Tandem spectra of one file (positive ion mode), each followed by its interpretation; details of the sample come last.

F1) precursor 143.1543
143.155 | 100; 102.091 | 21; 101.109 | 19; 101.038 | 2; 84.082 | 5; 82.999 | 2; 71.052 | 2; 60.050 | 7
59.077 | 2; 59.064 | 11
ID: Ion formula probably C8H19N2+. The call may need more than this one scan. Elutes at 0.1 min.

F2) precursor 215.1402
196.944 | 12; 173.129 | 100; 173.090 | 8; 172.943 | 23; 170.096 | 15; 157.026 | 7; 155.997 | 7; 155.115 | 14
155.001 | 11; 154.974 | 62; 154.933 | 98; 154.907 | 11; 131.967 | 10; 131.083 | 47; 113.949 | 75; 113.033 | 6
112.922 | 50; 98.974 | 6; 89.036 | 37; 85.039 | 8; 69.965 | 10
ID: Ion formula probably C10H19N2O3+. Elutes at 0.1 min.

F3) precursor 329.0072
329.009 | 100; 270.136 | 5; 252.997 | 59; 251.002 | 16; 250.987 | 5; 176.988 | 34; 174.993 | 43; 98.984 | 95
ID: Ion formula probably C9H19Cl3O4P+. The selected precursor is its M+2 isotope peak. Elutes at 0.1 min.

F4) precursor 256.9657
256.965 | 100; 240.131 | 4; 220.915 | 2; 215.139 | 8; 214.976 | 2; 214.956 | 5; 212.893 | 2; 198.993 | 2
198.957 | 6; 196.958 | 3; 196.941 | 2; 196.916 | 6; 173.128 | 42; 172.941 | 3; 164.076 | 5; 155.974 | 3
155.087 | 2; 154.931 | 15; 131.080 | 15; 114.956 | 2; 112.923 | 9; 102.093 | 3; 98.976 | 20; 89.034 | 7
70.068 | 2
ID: Reads as inorganic or metal-containing ion. (p = 0.80). Elutes at 0.2 min.

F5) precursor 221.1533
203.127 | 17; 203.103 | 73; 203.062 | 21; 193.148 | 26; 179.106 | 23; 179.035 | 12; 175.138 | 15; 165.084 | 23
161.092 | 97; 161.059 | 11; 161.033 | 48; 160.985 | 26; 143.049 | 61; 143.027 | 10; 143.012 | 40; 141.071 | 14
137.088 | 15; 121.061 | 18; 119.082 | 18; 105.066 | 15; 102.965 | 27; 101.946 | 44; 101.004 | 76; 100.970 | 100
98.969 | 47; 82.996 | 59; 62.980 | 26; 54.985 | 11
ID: Losses from the precursor: C3H6 to 179.106. Elutes at 0.3 min.

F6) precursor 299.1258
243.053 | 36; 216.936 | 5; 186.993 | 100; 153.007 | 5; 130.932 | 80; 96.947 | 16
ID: Ion formula probably C12H28O2PS2+. A better scan would help confirm this. Some main peaks are unassigned, so the spectrum may be mixed. Elutes at 0.3 min.

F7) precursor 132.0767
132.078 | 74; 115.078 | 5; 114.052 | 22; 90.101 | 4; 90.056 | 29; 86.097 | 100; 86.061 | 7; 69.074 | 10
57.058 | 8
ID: Ion formula C4H10N3O2+; adduct and structure open. Elutes at 0.3 min.

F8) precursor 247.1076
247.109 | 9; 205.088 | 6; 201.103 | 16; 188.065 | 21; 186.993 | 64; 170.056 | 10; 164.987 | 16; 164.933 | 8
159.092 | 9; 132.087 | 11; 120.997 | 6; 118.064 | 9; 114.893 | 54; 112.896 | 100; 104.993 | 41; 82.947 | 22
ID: Ion formula probably C13H15N2O3+. A better scan would help confirm this. Some main peaks are unassigned, so the spectrum may be mixed. Elutes at 0.4 min.

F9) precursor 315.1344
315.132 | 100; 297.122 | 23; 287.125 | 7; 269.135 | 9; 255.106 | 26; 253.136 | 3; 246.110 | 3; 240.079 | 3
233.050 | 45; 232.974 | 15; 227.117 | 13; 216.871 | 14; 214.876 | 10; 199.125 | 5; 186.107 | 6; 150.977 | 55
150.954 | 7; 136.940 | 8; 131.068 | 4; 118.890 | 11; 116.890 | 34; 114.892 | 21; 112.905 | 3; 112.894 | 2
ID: Ion formula probably C17H19N2O4+. A better scan would help confirm this. Elutes at 0.4 min.

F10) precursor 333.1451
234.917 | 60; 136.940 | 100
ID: Ion formula probably C17H21N2O5+. A better scan would help confirm this. Some main peaks are unassigned, so the spectrum may be mixed. Elutes at 0.4 min.

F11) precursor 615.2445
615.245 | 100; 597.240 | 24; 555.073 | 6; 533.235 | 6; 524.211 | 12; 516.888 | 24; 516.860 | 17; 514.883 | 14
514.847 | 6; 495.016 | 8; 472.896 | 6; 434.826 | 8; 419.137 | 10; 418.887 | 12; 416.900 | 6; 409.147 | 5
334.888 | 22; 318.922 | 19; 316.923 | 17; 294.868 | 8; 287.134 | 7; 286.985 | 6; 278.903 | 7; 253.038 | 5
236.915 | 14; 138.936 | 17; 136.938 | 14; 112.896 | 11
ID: Ion formula probably C33H35N4O8+. A better scan would help confirm this. Elutes at 0.4 min.

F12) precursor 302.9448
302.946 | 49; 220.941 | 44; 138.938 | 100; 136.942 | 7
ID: Reads as inorganic or metal-containing ion. (p = 0.80). Elutes at 0.4 min.

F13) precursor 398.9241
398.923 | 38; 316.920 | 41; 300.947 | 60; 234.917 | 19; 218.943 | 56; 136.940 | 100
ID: Reads as inorganic or metal-containing ion. (p = 0.80). Elutes at 0.4 min.

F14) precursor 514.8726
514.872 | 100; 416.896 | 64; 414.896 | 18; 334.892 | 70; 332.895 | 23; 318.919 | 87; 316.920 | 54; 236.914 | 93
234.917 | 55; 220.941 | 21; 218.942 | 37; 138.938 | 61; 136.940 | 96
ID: Reads as inorganic or metal-containing ion. (p = 0.80). Elutes at 0.4 min.

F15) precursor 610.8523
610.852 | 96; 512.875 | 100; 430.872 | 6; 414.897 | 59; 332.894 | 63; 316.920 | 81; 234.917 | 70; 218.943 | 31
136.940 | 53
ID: Reads as inorganic or metal-containing ion. (p = 0.80). Elutes at 0.4 min.

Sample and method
Organism listed for the study: Homo sapiens
Project: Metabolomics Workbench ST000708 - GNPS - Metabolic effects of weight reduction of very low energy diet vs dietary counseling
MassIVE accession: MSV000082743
